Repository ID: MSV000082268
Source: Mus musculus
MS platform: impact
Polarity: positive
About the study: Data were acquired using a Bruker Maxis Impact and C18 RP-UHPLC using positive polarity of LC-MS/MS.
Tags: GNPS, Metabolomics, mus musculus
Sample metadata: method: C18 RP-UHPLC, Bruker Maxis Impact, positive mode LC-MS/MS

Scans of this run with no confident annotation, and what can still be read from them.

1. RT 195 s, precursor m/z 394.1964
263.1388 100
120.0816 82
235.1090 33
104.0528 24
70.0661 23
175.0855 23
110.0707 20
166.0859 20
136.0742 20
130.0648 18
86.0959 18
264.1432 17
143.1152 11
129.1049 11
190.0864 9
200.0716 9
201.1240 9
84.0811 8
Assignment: C19H28N3O6+; most likely C19H27N3O6 as [M+H]+. No structure assigned. A better scan would help confirm this. Confidence 0.92.
Peak assignments: 84.0811 C5H10N+ | 86.0959 C5H12N+ | 110.0707 C5H8N3+ | 130.0648 C9H8N+ | 166.0859 C9H12NO2+ | 190.0864 C11H12NO2+ | 201.1240 C9H17N2O3+ | 263.1388 C14H19N2O3+
Ranked candidates for C19H27N3O6 [M+H]+: Asp-Phe-Leu, CC(C)CC(NC(=O)C(Cc1ccccc1)NC(=O)C(N)CC(=O)O)C(=O)O 0.06 | Leu-Asp-Phe, CC(C)CC(N)C(=O)NC(CC(=O)O)C(=O)NC(Cc1ccccc1)C(=O)O 0.05 | Asp-Phe-Ile, CCC(C)C(NC(=O)C(Cc1ccccc1)NC(=O)C(N)CC(=O)O)C(=O)O 0.05 | none of these 0.84

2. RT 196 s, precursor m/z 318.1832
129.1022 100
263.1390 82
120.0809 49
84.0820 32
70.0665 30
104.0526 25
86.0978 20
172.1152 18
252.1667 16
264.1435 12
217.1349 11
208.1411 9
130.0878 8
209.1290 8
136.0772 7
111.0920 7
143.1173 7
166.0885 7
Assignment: Low-mass fragments fit 111.0920 C6H11N2+.

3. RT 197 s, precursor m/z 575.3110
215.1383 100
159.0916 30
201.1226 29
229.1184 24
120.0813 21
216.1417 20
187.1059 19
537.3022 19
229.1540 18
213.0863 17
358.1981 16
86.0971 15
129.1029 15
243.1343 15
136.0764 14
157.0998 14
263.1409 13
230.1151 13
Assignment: Low-mass fragments fit 159.0916 C10H11N2+, 86.0971 C5H12N+. Often a marker: 159.0916 (tryptophan immonium), 86.0971 (leucine or isoleucine immonium); isomers are possible.

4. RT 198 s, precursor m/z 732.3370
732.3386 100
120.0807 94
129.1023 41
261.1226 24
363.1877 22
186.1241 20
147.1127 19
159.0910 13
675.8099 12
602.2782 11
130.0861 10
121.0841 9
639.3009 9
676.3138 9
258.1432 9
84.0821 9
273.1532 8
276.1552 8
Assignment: Low-mass fragments fit 159.0910 C10H11N2+, 147.1127 C6H15N2O2+, 130.0861 C6H12NO2+.

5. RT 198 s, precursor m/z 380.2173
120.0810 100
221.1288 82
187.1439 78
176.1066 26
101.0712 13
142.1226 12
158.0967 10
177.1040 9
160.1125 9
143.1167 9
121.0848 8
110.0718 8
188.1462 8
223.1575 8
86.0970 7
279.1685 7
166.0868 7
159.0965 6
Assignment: Tentatively Thr-Leu-Phe, CC(C)CC(NC(=O)C(N)C(C)O)C(=O)NC(Cc1ccccc1)C(=O)O or a related isomer (C19H29N3O5, [M+H]+). Confidence 0.52.
Peak assignments: 86.0970 C5H12N+ | 101.0712 C4H9N2O+ | 110.0718 C5H8N3+ | 142.1226 C8H16NO+ | 158.0967 C11H12N+ | 160.1125 C11H14N+ | 166.0868 C9H12NO2+ | 176.1066 C11H14NO+ | 187.1439 C9H19N2O2+ | 221.1288 C12H17N2O2+
Ranked candidates for C19H29N3O5 [M+H]+: Thr-Leu-Phe, CC(C)CC(NC(=O)C(N)C(C)O)C(=O)NC(Cc1ccccc1)C(=O)O 0.09 | Thr-Phe-Leu, CC(C)CC(NC(=O)C(Cc1ccccc1)NC(=O)C(N)C(C)O)C(=O)O 0.06 | Thr-Phe-Ile, CCC(C)C(NC(=O)C(Cc1ccccc1)NC(=O)C(N)C(C)O)C(=O)O 0.04 | Thr-Ile-Phe, CCC(C)C(NC(=O)C(N)C(C)O)C(=O)NC(Cc1ccccc1)C(=O)O 0.04 | none of these 0.77

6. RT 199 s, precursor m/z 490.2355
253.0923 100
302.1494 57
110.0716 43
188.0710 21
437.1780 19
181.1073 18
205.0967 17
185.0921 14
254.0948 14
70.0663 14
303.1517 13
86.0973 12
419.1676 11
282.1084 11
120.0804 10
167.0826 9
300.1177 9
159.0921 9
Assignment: Low-mass fragments fit 159.0921 C10H11N2+.

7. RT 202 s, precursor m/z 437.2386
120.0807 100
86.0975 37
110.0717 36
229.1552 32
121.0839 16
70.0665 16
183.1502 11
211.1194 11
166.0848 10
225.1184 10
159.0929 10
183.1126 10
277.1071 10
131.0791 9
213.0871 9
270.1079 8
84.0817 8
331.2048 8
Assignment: Ion formula probably C21H33N4O6+. Confidence 0.63.
Peak assignments: 84.0817 C5H10N+ | 110.0717 C5H8N3+ | 166.0848 C7H10N4O+• | 183.1126 C9H15N2O2+ | 211.1194 C9H15N4O2+ | 213.0871 C9H13N2O4+ | 225.1184 C6H17N4O5+ | 229.1552 C11H21N2O3+ | 270.1079 C11H16N3O5+ | 277.1071 C15H17O5+

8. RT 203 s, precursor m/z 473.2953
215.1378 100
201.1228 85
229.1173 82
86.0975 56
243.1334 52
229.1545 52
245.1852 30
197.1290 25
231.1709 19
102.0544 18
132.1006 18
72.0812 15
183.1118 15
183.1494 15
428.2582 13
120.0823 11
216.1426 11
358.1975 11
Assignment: C22H41N4O7+; most likely C22H40N4O7 as [M+H]+. No structure assigned. Confidence 0.95.
Peak assignments: 72.0812 C4H10N+ | 102.0544 C4H8NO2+ | 183.1118 C9H15N2O2+ | 183.1494 C10H19N2O+ | 197.1290 C10H17N2O2+ | 201.1228 C9H17N2O3+ | 229.1173 C10H17N2O4+ | 229.1545 C11H21N2O3+ | 231.1709 C11H23N2O3+ | 243.1334 C11H19N2O4+ | 245.1852 C12H25N2O3+ | 358.1975 C16H28N3O6+

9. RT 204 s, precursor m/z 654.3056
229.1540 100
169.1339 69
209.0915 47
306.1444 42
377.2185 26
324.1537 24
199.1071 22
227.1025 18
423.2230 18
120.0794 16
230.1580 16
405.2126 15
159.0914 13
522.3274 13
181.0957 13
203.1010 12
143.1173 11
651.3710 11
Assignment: Low-mass fragments fit 169.1339 C9H17N2O+, 159.0914 C10H11N2+.

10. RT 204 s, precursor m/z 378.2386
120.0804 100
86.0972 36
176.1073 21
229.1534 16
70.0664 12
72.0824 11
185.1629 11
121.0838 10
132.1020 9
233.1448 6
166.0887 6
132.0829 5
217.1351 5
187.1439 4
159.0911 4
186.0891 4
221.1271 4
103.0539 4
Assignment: Tentatively Ile-Phe-Val, CCC(C)C(N)C(=O)NC(Cc1ccccc1)C(=O)NC(C(=O)O)C(C)C or a related isomer (C20H31N3O4, [M+H]+). Confidence 0.51.
Peak assignments: 86.0972 C5H12N+ | 132.1020 C6H14NO2+ | 159.0911 C10H11N2+ | 176.1073 C11H14NO+ | 187.1439 C9H19N2O2+

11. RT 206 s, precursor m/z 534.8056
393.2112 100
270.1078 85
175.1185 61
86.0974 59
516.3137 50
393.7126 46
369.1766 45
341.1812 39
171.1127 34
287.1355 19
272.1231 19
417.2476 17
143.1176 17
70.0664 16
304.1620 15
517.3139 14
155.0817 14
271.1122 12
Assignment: Low-mass fragments fit 171.1127 C8H15N2O2+, 155.0817 C7H11N2O2+, 143.1176 C7H15N2O+.

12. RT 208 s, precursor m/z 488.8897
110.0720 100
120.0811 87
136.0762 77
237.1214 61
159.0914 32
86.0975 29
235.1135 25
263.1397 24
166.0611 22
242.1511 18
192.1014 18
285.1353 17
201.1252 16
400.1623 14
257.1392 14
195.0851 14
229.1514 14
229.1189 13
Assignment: Low-mass fragments fit 159.0914 C10H11N2+, 136.0762 C8H10NO+. Often a marker: 159.0914 (tryptophan immonium), 136.0762 (tyrosine immonium); isomers are possible.

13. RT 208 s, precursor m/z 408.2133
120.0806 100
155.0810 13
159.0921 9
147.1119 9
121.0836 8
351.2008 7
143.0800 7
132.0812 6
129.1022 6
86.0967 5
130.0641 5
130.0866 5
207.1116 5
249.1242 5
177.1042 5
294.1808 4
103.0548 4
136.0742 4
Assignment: C20H30N3O6+; most likely C20H29N3O6 as [M+H]+. No structure assigned. Confidence 0.80.
Peak assignments: 86.0967 C5H12N+ | 103.0548 C8H7+ | 130.0866 C6H12NO2+ | 132.0812 C9H10N+ | 147.1119 C6H15N2O2+ | 155.0810 C7H11N2O2+ | 159.0921 C10H11N2+ | 249.1242 C13H17N2O3+ | 294.1808 C15H24N3O3+
Ranked candidates for C20H29N3O6 [M+H]+: Phe-Glu-Ile, CCC(C)C(NC(=O)C(CCC(=O)O)NC(=O)C(N)Cc1ccccc1)C(=O)O 0.04 | Phe-Glu-Leu, CC(C)CC(NC(=O)C(CCC(=O)O)NC(=O)C(N)Cc1ccccc1)C(=O)O 0.03 | Phe-Leu-Glu, CC(C)CC(NC(=O)C(N)Cc1ccccc1)C(=O)NC(CCC(=O)O)C(=O)O 0.03 | none of these 0.90

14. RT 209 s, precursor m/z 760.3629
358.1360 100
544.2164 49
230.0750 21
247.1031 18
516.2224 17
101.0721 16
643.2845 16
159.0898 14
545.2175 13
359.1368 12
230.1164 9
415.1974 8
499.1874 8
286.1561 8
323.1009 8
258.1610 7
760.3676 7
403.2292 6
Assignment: C34H50N9O11+; most likely C34H49N9O11 as [M+H]+. No structure assigned. Confidence 0.85.
Peak assignments: 247.1031 C8H15N4O5+ | 499.1874 C18H27N8O9+ | 516.2224 C27H34NO9+ | 760.3676 C34H50N9O11+ (precursor)
Ranked candidates for C34H49N9O11 [M+H]+: CC(C)C(NC(=O)C(NC(=O)C(Cc1c[nH]c2ccccc12)NC(=O)C(CCC(N)=O)NC(=O)C(CC(=O)O)NC(=O)C(N)CC(N)=O)C(C)C)C(=O)O (in silico) 0.20 | none of these 0.80

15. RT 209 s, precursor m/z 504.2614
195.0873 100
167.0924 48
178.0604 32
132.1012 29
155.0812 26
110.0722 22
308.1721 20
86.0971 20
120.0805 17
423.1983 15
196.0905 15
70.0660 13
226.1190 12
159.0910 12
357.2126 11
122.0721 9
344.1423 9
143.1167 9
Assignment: Low-mass fragments fit 167.0924 C7H11N4O+, 159.0910 C10H11N2+, 155.0812 C7H11N2O2+, 86.0971 C5H12N+. Often a marker: 86.0971 (leucine or isoleucine immonium); isomers are possible.

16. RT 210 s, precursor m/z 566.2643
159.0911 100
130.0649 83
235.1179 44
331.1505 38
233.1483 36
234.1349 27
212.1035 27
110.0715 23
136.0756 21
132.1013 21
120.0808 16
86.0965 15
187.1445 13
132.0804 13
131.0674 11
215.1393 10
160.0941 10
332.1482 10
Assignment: Low-mass fragments fit 159.0911 C10H11N2+, 136.0756 C8H10NO+, 132.0804 C9H10N+, 130.0649 C9H8N+, 110.0715 C5H8N3+, 86.0965 C5H12N+. Often a marker: 159.0911 (tryptophan immonium), 136.0756 (tyrosine immonium), 130.0649 (indole methylene); isomers are possible.

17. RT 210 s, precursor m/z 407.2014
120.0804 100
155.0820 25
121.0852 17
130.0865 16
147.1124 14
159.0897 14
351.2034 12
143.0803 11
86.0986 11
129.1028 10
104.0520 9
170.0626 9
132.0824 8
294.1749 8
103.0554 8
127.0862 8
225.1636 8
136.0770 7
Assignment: Low-mass fragments fit 147.1124 C6H15N2O2+, 130.0865 C6H12NO2+.

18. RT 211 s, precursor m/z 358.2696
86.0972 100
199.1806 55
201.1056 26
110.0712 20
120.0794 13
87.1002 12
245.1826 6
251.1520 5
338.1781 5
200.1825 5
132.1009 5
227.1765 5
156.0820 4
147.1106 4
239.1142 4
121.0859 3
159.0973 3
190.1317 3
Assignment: Tentatively Leu-Leu-Ile, CCC(C)C(NC(=O)C(CC(C)C)NC(=O)C(N)CC(C)C)C(=O)O or a related isomer (C18H35N3O4, [M+H]+). A better scan would help confirm this. Confidence 0.50.
Peak assignments: 86.0972 C5H12N+ | 110.0712 C5H8N3+ | 132.1009 C6H14NO2+ | 199.1806 C11H23N2O+
Ranked candidates for C18H35N3O4 [M+H]+: Leu-leu-leu, CC(C)CC(N)C(=O)NC(CC(C)C)C(=O)NC(CC(C)C)C(=O)O 0.12 | Leu-Leu-Ile, CCC(C)C(NC(=O)C(CC(C)C)NC(=O)C(N)CC(C)C)C(=O)O 0.03 | Ile-Ile-Ile, CCC(C)C(N)C(=O)NC(C(=O)NC(C(=O)O)C(C)CC)C(C)CC 0.03 | none of these 0.82

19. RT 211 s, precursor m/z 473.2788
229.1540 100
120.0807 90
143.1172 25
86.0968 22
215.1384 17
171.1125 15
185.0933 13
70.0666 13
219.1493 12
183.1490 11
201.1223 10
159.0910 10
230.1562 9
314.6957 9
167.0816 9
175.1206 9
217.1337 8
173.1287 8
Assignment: C22H41N4O5S+; most likely C22H40N4O5S as [M+H]+. No structure assigned. A better scan would help confirm this. Confidence 0.81.
Peak assignments: 86.0968 C5H12N+ | 143.1172 C7H15N2O+ | 159.0910 C10H11N2+ | 167.0816 C8H11N2O2+ | 171.1125 C8H15N2O2+ | 173.1287 C8H17N2O2+ | 183.1490 C10H19N2O+ | 215.1384 C10H19N2O3+ | 217.1337 C13H17N2O+ | 219.1493 C13H19N2O+ | 229.1540 C11H21N2O3+

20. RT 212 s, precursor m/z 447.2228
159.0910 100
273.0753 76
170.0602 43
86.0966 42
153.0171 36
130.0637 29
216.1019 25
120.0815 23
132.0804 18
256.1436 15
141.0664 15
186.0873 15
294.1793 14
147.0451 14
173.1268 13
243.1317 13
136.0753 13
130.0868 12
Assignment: C22H31N4O6+; most likely C22H30N4O6 as [M+H]+. No structure assigned. Confidence 0.90.
Peak assignments: 86.0966 C5H12N+ | 130.0868 C6H12NO2+ | 132.0804 C9H10N+ | 136.0753 C8H10NO+ | 141.0664 C6H9N2O2+ | 153.0171 C5H3N3O3+• | 159.0910 C10H11N2+ | 170.0602 C11H8NO+ | 186.0873 C7H12N3O3+ | 216.1019 C13H14NO2+ | 256.1436 C15H18N3O+ | 273.0753 C15H13O5+
Ranked candidates for C22H30N4O6 [M+H]+: CCC(C)C(NC(=O)C(N)Cc1c[nH]c2ccccc12)C(=O)NC(CCC(=O)O)C(=O)O 0.06 | CC(C)CC(NC(=O)C(N)Cc1c[nH]c2ccccc12)C(=O)NC(CCC(=O)O)C(=O)O 0.05 | none of these 0.89

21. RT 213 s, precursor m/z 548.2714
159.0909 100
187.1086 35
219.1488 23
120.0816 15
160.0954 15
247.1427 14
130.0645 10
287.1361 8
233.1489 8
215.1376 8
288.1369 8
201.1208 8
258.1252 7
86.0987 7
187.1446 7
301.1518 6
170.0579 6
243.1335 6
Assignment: C26H38N5O8+; most likely C26H37N5O8 as [M+H]+. No structure assigned. Confidence 0.87.
Peak assignments: 130.0645 C9H8N+ | 159.0909 C10H11N2+ | 187.1086 C8H15N2O3+ | 187.1446 C9H19N2O2+ | 219.1488 C13H19N2O+ | 233.1489 C10H21N2O4+ | 243.1335 C11H19N2O4+ | 247.1427 C12H17N5O+•

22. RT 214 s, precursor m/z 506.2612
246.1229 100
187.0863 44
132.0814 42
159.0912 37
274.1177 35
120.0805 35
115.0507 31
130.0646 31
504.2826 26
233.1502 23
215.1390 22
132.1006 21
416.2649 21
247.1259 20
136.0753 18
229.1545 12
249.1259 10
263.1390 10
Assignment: Ion formula probably C24H36N5O7+. Confidence 0.79.
Peak assignments: 115.0507 C4H7N2O2+ | 130.0646 C9H8N+ | 132.0814 C9H10N+ | 136.0753 C8H10NO+ | 159.0912 C10H11N2+ | 187.0863 C11H11N2O+ | 215.1390 C10H19N2O3+ | 229.1545 C11H21N2O3+ | 233.1502 C10H21N2O4+ | 246.1229 C13H16N3O2+ | 249.1259 C16H15N3+• | 263.1390 C14H19N2O3+ | 274.1177 C14H16N3O3+ | 416.2649 C22H34N5O3+ (C2H2O4 lost)

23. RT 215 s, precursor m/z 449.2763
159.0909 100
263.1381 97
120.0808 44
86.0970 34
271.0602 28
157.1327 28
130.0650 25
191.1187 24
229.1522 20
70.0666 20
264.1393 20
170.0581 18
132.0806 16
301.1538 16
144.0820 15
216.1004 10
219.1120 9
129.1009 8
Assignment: C23H37N4O5+; most likely C23H36N4O5 as [M+H]+. No structure assigned. Likely class: Polypeptides. A better scan would help confirm this. Confidence 0.84.
Peak assignments: 86.0970 C5H12N+ | 130.0650 C9H8N+ | 132.0806 C9H10N+ | 157.1327 C8H17N2O+ | 159.0909 C10H11N2+ | 191.1187 C11H15N2O+ | 219.1120 C12H15N2O2+ | 263.1381 C14H19N2O3+ | 301.1538 C17H21N2O3+

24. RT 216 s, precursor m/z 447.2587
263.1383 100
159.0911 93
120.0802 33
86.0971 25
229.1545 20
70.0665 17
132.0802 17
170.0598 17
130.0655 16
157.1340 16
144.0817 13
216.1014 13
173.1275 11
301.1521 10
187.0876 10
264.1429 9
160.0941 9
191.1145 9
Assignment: Ion formula probably C23H35N4O5+. Confidence 0.71.
Peak assignments: 86.0971 C5H12N+ | 130.0655 C9H8N+ | 132.0802 C9H10N+ | 157.1340 C8H17N2O+ | 159.0911 C10H11N2+ | 170.0598 C11H8NO+ | 173.1275 C8H17N2O2+ | 191.1145 C6H15N4O3+ | 216.1014 C13H14NO2+ | 229.1545 C11H21N2O3+ | 263.1383 C14H19N2O3+

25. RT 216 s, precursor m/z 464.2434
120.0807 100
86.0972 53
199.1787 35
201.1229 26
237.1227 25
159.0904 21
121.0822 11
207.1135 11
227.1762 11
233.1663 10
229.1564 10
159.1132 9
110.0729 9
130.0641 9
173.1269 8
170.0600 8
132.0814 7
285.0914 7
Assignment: Low-mass fragments fit 159.1132 C7H15N2O2+, 132.0814 C9H10N+.
